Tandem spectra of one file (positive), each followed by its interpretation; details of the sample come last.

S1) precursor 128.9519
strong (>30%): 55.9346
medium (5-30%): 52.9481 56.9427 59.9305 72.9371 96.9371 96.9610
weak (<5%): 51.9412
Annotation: Likely inorganic or metal-containing ion. Eluted at 2105 s.

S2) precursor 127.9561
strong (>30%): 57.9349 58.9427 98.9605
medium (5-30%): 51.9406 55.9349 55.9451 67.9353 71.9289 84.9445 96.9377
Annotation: Likely inorganic or metal-containing ion. Eluted at 2106 s.

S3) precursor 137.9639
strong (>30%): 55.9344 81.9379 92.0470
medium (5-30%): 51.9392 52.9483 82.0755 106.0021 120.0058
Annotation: Likely inorganic or metal-containing ion. Eluted at 2108 s.

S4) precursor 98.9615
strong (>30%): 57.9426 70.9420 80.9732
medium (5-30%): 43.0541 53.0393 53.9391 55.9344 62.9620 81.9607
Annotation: Likely inorganic or metal-containing ion. Eluted at 2113 s.

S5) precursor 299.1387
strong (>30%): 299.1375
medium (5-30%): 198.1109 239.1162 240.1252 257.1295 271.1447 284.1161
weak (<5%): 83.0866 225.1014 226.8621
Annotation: Best ion formula, uncertain: C17H19N2O3+. Eluted at 2123 s.

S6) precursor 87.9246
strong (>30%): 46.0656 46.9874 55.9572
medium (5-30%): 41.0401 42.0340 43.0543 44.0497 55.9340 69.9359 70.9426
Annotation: No confident formula. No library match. Eluted at 2127 s.

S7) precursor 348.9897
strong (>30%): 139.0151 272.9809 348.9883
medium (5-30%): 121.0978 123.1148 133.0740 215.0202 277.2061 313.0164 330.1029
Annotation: [M+Na]+ of C9H18Cl3O4P; best candidate, uncertain: Tris(1-chloro-2-propyl)phosphate, CC(CCl)OP(=O)(OC(C)CCl)OC(C)CCl. Eluted at 2129 s.

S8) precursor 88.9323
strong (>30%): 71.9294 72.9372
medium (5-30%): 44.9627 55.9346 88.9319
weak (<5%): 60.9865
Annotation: Likely inorganic or metal-containing ion. Eluted at 2136 s.

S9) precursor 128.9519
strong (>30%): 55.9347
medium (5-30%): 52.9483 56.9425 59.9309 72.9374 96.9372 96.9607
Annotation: Likely inorganic or metal-containing ion. Eluted at 2137 s.

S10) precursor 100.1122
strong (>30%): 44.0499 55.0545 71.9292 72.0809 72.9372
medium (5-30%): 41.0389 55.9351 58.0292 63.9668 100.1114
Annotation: C6H14N+; most likely C6H13N as [M+H]+. No structure assigned. Eluted at 2140 s.

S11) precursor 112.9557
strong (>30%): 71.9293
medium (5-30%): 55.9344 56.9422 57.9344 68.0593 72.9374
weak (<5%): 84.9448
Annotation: Likely inorganic or metal-containing ion. Eluted at 2142 s.

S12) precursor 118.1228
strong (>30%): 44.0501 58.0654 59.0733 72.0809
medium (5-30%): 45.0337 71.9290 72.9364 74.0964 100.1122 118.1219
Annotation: [M+H]+ of C6H15NO, probably N,N-Diethylethanolamine, CCN(CC)CCO. Class: Organonitrogen compounds. Eluted at 2147 s.
Peak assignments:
44.0501 = C2H6N+ loss of C4H10O
45.0337 = C2H5O+ loss of C4H11N
58.0654 = C3H8N+ loss of C3H8O
72.0809 = C4H10N+ loss of C2H6O
74.0964 = C4H12N+ loss of C2H4O
100.1122 = C6H14N+ loss of H2O
118.1219 = C6H16NO+ (precursor)
Chance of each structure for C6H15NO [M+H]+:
0.80 N,N-Diethylethanolamine, CCN(CC)CCO
0.20 other

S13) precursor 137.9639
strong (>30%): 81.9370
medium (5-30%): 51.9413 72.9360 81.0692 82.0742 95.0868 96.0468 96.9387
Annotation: Likely inorganic or metal-containing ion. Eluted at 2152 s.

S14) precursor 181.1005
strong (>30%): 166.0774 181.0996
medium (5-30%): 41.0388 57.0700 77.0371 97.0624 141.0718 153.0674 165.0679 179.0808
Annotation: Best ion formula, uncertain: C14H13+. Eluted at 2160 s.
Peak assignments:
41.0388 = C3H5+ loss of C11H8
166.0774 = C13H10+•
181.0996 = C14H13+ (precursor)

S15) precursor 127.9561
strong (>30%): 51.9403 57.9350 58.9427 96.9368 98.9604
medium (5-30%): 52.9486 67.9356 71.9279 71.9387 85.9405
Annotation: Likely inorganic or metal-containing ion. Eluted at 2166 s.

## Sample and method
Source: Homo sapiens
Instrument: 6545 Q-TOF LC/MS
Study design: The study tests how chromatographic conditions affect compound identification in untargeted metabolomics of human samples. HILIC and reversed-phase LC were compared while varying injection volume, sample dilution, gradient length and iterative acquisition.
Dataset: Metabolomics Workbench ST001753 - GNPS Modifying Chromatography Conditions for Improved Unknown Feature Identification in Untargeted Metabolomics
Tags: GNPS
Accession: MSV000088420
